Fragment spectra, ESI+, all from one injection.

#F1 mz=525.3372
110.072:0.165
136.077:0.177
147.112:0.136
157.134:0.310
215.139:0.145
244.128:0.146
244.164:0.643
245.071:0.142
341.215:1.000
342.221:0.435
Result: By mass alone: 147.112 C6H15N2O2+. RT 73 s.

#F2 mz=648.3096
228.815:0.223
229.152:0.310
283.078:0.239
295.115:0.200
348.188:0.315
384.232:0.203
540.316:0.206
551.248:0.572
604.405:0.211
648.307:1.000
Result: Ion C31H43N7NaO7+, likely [M+Na]+ of C31H43N7O7; structure open. This ion alone may not settle the call. RT 294 s.

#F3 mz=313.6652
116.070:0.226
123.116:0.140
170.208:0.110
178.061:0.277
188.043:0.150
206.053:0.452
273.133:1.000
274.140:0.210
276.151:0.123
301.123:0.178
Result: No confident match or formula. RT 295 s.

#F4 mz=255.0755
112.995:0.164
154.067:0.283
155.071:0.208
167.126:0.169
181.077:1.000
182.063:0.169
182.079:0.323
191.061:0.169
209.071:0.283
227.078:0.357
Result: Ion formula probably C14H11N2O3+. Some main peaks are unassigned, so the spectrum may be mixed. RT 298 s.

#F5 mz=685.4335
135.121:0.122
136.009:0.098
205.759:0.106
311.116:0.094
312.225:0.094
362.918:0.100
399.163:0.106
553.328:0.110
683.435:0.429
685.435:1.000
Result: Composition C42H63NaO4P+; not identified further. This ion alone may not settle the call. RT 441 s.

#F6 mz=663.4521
184.076:0.206
389.277:0.167
495.265:1.000 (C30H40O4P+)
496.270:0.378
497.270:0.149
551.328:0.859 (C34H48O4P+)
552.328:0.413
607.391:0.381 (C38H56O4P+)
608.393:0.512
663.450:0.232 (C42H64O4P+ precursor)
Result: [M+H]+ of C42H63O4P; best candidate, uncertain: Tris(2,4-di-tert-butylphenyl)phosphate, CC(C)(C)c1ccc(OP(=O)(Oc2ccc(C(C)(C)C)cc2C(C)(C)C)Oc2ccc(C(C)(C)C)cc2C(C)(C)C)c(C(C)(C)C)c1. RT 446 s.
Candidates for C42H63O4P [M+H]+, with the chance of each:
Tris(2,4-di-tert-butylphenyl)phosphate, CC(C)(C)c1ccc(OP(=O)(Oc2ccc(C(C)(C)C)cc2C(C)(C)C)Oc2ccc(C(C)(C)C)cc2C(C)(C)C)c(C(C)(C)C)c1 (0.52)
tris(2,6-ditert-butylphenyl) phosphate, CC(C)(C)c1cccc(C(C)(C)C)c1OP(=O)(Oc1c(C(C)(C)C)cccc1C(C)(C)C)Oc1c(C(C)(C)C)cccc1C(C)(C)C (0.05)
tris(2,5-ditert-butylphenyl) phosphate, CC(C)(C)c1ccc(C(C)(C)C)c(OP(=O)(Oc2cc(C(C)(C)C)ccc2C(C)(C)C)Oc2cc(C(C)(C)C)ccc2C(C)(C)C)c1 (0.03)
other (0.40)

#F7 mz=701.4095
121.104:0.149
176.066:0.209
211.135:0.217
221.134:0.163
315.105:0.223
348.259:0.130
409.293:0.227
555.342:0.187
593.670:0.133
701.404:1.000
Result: Ion formula probably C34H62NaO13+. This scan alone may not settle the call. RT 456 s.

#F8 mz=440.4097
102.092:0.212 (C5H12NO+)
175.146:0.075
249.827:0.073
254.135:0.091
283.262:0.678 (C18H35O2+)
284.263:0.280
340.320:1.000 (C21H42NO2+)
341.331:0.181
415.180:0.073
440.408:0.299 (C27H54NO3+ precursor)
Result: Ion formula probably C27H54NO3+. RT 459 s.

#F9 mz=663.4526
376.243:0.160
439.206:0.424 (C26H32O4P+)
495.267:1.000 (C30H40O4P+)
496.267:0.505
551.327:0.862 (C34H48O4P+)
552.330:0.517
553.331:0.180
607.389:0.689 (C38H56O4P+)
608.390:0.203
663.450:0.187 (C42H64O4P+ precursor)
Result: [M+H]+ of C42H63O4P; best candidate, uncertain: Tris(2,4-di-tert-butylphenyl)phosphate, CC(C)(C)c1ccc(OP(=O)(Oc2ccc(C(C)(C)C)cc2C(C)(C)C)Oc2ccc(C(C)(C)C)cc2C(C)(C)C)c(C(C)(C)C)c1. Class: Organic phosphoric acids and derivatives. RT 473 s.
Candidates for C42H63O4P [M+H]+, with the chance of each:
Tris(2,4-di-tert-butylphenyl)phosphate, CC(C)(C)c1ccc(OP(=O)(Oc2ccc(C(C)(C)C)cc2C(C)(C)C)Oc2ccc(C(C)(C)C)cc2C(C)(C)C)c(C(C)(C)C)c1 (0.56)
other (0.44)

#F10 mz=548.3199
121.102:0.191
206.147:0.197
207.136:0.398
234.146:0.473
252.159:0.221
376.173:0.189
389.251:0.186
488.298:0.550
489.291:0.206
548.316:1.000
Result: Losses from the precursor: C2H4O2 to 488.298. By mass alone: 121.102 C9H13+. RT 478 s.

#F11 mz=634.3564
157.097:0.199 (C7H13N2O2+)
159.076:0.280 (C6H11N2O3+)
462.202:0.199
463.248:0.190
514.308:0.193
514.332:0.216
552.380:0.202
573.355:0.280
574.336:0.336 (C28H44N7O6+)
634.355:1.000 (C30H48N7O8+ precursor)
Result: Ion formula probably C30H48N7O8+. This spectrum alone may not be enough to confirm it. RT 480 s.

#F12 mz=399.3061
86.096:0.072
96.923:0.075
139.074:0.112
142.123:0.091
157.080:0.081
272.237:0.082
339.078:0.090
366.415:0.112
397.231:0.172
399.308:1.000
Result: By mass alone: 142.123 C8H16NO+, 86.096 C5H12N+. RT 484 s.

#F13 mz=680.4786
377.229:0.488
495.263:0.936 (C30H40O4P+)
496.265:0.369
551.326:1.000 (C34H48O4P+)
552.330:0.439
607.390:0.778 (C38H56O4P+)
608.390:0.448
609.393:0.212
663.448:0.641 (C42H64O4P+)
664.456:0.393
Result: Likely Tris(2,4-di-tert-butylphenyl)phosphate, CC(C)(C)c1ccc(OP(=O)(Oc2ccc(C(C)(C)C)cc2C(C)(C)C)Oc2ccc(C(C)(C)C)cc2C(C)(C)C)c(C(C)(C)C)c1 (C42H63O4P, [M+NH4]+). RT 484 s.
Candidates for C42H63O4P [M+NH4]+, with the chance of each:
Tris(2,4-di-tert-butylphenyl)phosphate, CC(C)(C)c1ccc(OP(=O)(Oc2ccc(C(C)(C)C)cc2C(C)(C)C)Oc2ccc(C(C)(C)C)cc2C(C)(C)C)c(C(C)(C)C)c1 (0.79)
other (0.21)

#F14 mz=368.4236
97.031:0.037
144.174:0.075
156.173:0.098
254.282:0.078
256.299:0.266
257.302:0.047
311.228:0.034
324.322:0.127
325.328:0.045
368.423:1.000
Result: Ion C25H54N+, likely [M]+ of C25H54N; structure open. RT 495 s.

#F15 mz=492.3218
183.066:0.522
225.081:0.251
241.149:0.237
307.106:0.561 (C18H15N2O3+)
323.142:0.359
363.169:1.000 (C22H23N2O3+)
364.179:0.476
419.234:0.771 (C26H31N2O3+)
475.293:0.561 (C30H39N2O3+)
490.312:0.364
Result: Ion formula probably C30H42N3O3+. This scan alone may not settle the call. RT 509 s.

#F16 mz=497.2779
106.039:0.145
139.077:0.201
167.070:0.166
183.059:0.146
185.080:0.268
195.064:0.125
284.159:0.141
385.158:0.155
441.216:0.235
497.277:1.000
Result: Ion formula probably C28H43NaO4P+. This ion alone may not settle the call. RT 510 s.

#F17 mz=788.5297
124.087:0.204
126.094:0.162
132.102:1.000 (C6H14NO2+)
133.100:0.188 (C10H13+)
133.125:0.138
267.135:0.194
435.364:0.138
471.238:0.228 (C27H35O7+)
545.336:0.150
679.405:0.158
Result: Ion formula probably C45H74NO10+. RT 515 s.

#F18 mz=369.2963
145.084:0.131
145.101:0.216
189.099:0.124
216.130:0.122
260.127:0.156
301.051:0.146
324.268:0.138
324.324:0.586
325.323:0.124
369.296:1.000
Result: By mass alone: 145.101 C11H13+. RT 517 s.

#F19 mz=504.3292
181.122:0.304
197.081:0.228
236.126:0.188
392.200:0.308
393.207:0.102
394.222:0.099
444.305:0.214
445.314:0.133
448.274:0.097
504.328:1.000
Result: Losses from the precursor: C2H4O2 to 444.305. RT 521 s.

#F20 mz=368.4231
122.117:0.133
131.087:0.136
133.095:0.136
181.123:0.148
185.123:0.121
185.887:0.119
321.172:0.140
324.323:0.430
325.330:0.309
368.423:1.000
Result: Ion formula probably C25H54N+. This scan alone may not settle the call. Some main peaks are unassigned, so the spectrum may be mixed. RT 526 s.

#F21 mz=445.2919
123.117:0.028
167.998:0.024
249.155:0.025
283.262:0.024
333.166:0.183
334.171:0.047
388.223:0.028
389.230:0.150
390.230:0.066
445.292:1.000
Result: Losses from the precursor: C4H8 to 389.230. By mass alone: 123.117 C9H15+. RT 539 s.

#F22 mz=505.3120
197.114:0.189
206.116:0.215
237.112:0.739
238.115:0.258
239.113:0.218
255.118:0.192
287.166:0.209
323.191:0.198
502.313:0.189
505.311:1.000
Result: No confident match or formula. RT 541 s.

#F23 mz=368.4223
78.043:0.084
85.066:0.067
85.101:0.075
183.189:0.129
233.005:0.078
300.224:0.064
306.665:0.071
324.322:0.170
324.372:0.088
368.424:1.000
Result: Ion formula probably C25H54N+. This scan alone may not settle the call. RT 559 s.

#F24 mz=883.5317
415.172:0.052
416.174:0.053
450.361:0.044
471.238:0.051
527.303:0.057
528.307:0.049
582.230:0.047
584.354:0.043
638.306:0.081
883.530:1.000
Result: Ion formula probably C45H81NaO13P+. This ion alone may not settle the call. RT 570 s.

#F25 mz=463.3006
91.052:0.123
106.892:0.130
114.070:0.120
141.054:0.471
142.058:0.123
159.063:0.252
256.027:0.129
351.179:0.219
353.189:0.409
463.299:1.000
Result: Unassigned. RT 571 s.

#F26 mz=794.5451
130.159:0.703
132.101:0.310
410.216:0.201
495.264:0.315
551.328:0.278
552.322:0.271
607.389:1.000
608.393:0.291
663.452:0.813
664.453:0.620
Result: By mass alone: 130.159 C8H20N+. RT 576 s.

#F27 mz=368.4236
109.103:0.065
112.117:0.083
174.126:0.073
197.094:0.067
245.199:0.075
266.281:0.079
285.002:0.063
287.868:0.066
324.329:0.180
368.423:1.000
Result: Ion formula probably C25H54N+. This scan alone may not settle the call. RT 587 s.

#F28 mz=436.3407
121.026:0.077
123.118:0.098
146.832:0.085
149.023:1.000 (C8H5O3+)
150.027:0.132
167.033:0.076 (C8H7O4+)
168.974:0.085
180.997:0.081
228.263:0.101
419.232:0.084
Result: Ion formula probably C26H46NO4+. Class: Benzene and substituted derivatives. RT 590 s.

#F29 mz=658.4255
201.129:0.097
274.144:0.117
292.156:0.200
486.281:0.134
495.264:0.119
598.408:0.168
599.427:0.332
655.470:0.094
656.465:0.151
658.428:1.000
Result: Unassigned. RT 594 s.

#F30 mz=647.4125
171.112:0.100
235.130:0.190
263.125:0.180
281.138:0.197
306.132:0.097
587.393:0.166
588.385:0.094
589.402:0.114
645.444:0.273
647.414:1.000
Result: Losses from the precursor: C2H4O2 to 587.393. RT 595 s.

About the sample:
Species: Pseudomonas aeruginosa
Mass spectrometer: maXis
Preparation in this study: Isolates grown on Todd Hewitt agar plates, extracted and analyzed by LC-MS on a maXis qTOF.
Run details: medium: Todd Hewitt agar; material: clinical isolate from cystic fibrosis patient
Dataset: CF Strains Todd Hewitt Agar
MassIVE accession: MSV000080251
